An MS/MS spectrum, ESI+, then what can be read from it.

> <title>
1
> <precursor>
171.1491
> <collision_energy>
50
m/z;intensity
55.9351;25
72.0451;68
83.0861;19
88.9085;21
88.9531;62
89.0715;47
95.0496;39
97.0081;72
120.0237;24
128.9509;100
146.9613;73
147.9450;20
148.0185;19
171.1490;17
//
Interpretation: Tentative composition C9H19N2O+. Much of the strong signal is not assigned to this ion. The spectrum may be mixed. Observed at 219 s.

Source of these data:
Mass spectrometer: Thermo Q Exactive HF hybrid Orbitrap
Run type: pooled QC
Run details: material: Phytoplankton
Dataset: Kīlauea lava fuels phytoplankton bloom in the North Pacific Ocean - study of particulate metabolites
